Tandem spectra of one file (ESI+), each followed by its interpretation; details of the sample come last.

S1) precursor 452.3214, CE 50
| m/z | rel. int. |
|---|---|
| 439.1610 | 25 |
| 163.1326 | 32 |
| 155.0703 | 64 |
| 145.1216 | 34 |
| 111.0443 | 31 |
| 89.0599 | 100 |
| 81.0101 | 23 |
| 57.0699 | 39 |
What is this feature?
[M+NH4]+ of C22H42O8; probably Bis[2-(2-butoxyethoxy)ethyl] hexandioate, CCCCOCCOCCOC(=O)CCCCC(=O)OCCOCCOCCCC or a near isomer. (p = 0.89). Eluted at 19.9 min.
Peak formulas, by exact mass: 57.0699 C4H9+; 89.0599 C4H9O2+; 111.0443 C6H7O2+; 145.1216 C8H17O2+; 155.0703 C8H11O3+; 163.1326 C8H19O3+
Candidates for C22H42O8 [M+NH4]+, with the chance of each: Bis[2-(2-butoxyethoxy)ethyl] hexandioate, CCCCOCCOCCOC(=O)CCCCC(=O)OCCOCCOCCCC (35%); bis[2-(2-butoxyethoxy)ethyl] 2-propylpropanedioate, CCCCOCCOCCOC(=O)C(CCC)C(=O)OCCOCCOCCCC (3%); something else (62%)

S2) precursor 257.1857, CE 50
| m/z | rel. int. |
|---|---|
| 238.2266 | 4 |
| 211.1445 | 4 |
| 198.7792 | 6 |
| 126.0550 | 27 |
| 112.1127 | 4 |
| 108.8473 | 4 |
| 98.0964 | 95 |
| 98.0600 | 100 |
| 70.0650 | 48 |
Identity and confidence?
Ion formula probably C13H25N2O3+. (p = 0.83) The spectrum may be mixed. Eluted at 19.9 min.
Peak formulas, by exact mass: 70.0650 C4H8N+; 98.0600 C5H8NO+; 98.0964 C6H12N+; 112.1127 C7H14N+; 126.0550 C6H8NO2+; 211.1445 C11H19N2O2+ (loss of C2H6O)

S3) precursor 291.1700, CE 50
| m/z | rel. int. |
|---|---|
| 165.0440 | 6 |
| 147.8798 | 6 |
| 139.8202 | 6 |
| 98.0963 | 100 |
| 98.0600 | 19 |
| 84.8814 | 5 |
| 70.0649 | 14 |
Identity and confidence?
[M+H]+ of C16H22N2O3; a weak lead is ethyl piperidinoacetylaminobenzoate, CCOC(=O)c1ccc(NC(=O)CN2CCCCC2)cc1 or something close to it. Class: Benzene and substituted derivatives. (p = 0.52). Eluted at 19.9 min.
Peak formulas, by exact mass: 70.0649 C4H8N+; 98.0600 C5H8NO+; 98.0963 C6H12N+
Candidates for C16H22N2O3 [M+H]+, with the chance of each: ethyl piperidinoacetylaminobenzoate, CCOC(=O)c1ccc(NC(=O)CN2CCCCC2)cc1 (41%); CN1CCCCC1C(=O)NC(Cc1ccccc1)C(=O)O (5%); something else (54%)

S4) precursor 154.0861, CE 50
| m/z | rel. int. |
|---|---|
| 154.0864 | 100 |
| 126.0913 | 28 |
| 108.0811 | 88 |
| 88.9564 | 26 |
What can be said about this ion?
Likely formula C8H11NO2 ([M+H]+, ion C8H12NO2+). (p = 0.79). Eluted at 20.0 min.
Peak formulas, by exact mass: 108.0811 C7H10N+ (loss of CH2O2); 126.0913 C7H12NO+ (loss of CO); 154.0864 C8H12NO2+ (precursor)
Candidates for C8H11NO2 [M+H]+, with the chance of each: 2-(2,5-dihydropyridin-5-yl)ethyl formate, O=COCCC1C=CCN=C1 (7%); 2-(2,5-dihydropyridin-4-yl)ethyl formate, O=COCCC1=CCN=CC1 (4%); 6-amino-4-oxatricyclo[4.2.1.03,7]nonan-5-one, NC12CC3CC(OC1=O)C2C3 (3%); something else (86%)

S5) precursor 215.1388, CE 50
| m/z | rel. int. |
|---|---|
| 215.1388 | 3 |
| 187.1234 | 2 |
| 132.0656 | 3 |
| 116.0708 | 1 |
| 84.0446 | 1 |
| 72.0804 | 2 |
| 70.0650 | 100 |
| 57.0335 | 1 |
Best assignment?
[M+H]+ of C10H18N2O3; probably H-Pro-Val-OH, CC(C)C(NC(=O)C1CCCN1)C(=O)O or a near isomer. Class: Carboxylic acids and derivatives. (p = 0.78). Eluted at 20.0 min.
Peak formulas, by exact mass: 70.0650 C4H8N+; 215.1388 C10H19N2O3+ (precursor)
Candidates for C10H18N2O3 [M+H]+, with the chance of each: H-Pro-Val-OH, CC(C)C(NC(=O)C1CCCN1)C(=O)O (78%); something else (22%)

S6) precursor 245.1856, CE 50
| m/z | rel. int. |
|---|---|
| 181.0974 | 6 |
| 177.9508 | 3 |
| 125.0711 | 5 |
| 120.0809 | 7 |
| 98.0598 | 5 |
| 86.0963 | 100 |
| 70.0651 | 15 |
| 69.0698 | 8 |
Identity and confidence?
[M+H]+ of C12H24N2O3; a weak lead is H-Leu-Ile-OH, CCC(C)C(NC(=O)C(N)CC(C)C)C(=O)O or something close to it. Class: Carboxylic acids and derivatives. (p = 0.57). Eluted at 20.0 min.
Peak formulas, by exact mass: 69.0698 C5H9+; 70.0651 C4H8N+; 86.0963 C5H12N+; 98.0598 C5H8NO+; 120.0809 C8H10N+; 125.0711 C6H9N2O+

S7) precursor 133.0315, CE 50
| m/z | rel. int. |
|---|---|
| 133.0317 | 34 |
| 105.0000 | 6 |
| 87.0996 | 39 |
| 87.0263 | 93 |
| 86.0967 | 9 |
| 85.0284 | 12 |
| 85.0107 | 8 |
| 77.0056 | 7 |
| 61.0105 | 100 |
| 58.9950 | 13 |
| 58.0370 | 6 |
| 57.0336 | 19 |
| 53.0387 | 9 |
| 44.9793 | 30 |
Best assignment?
Likely formula C5H8O2S ([M+H]+, ion C5H9O2S+). (p = 0.73) The spectrum may be mixed. Eluted at 20.0 min.
Peak formulas, by exact mass: 44.9793 CHS+ (loss of C4H8O2); 53.0387 C4H5+ (loss of CH4O2S); 57.0336 C3H5O+ (loss of C2H4OS); 58.9950 C2H3S+ (loss of C3H6O2); 61.0105 C2H5S+ (loss of C3H4O2); 77.0056 C2H5OS+ (loss of C3H4O); 85.0107 C4H5S+ (loss of CH4O2); 85.0284 C4H5O2+ (loss of CH4S); 87.0263 C4H7S+ (loss of CH2O2); 105.0000 C3H5O2S+ (loss of C2H4); 133.0317 C5H9O2S+ (precursor)
Candidates for C5H8O2S [M+H]+, with the chance of each: 3-methylsulfanyloxolan-2-one, CSC1CCOC1=O (19%); something else (81%)

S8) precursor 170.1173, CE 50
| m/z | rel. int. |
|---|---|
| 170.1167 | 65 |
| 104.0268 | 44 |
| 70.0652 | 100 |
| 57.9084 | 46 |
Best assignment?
Likely formula C9H15NO2 ([M+H]+, ion C9H16NO2+). (p = 0.82). Eluted at 20.0 min.
Peak formulas, by exact mass: 70.0652 C4H8N+; 170.1167 C9H16NO2+ (precursor)

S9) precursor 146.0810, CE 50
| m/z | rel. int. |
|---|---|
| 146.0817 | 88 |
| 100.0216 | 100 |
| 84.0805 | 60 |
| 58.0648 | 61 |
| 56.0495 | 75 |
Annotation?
Likely formula C6H11NO3 ([M+H]+, ion C6H12NO3+). (p = 0.79). Eluted at 20.0 min.
Peak formulas, by exact mass: 56.0495 C3H6N+ (loss of C3H6O3); 58.0648 C3H8N+ (loss of C3H4O3); 84.0805 C5H10N+ (loss of CH2O3); 146.0817 C6H12NO3+ (precursor)

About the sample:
Acquired on: Thermo Orbitrap Exploris 240
Sample metadata: run type: pooled QC; material: Bacterial cells
Project: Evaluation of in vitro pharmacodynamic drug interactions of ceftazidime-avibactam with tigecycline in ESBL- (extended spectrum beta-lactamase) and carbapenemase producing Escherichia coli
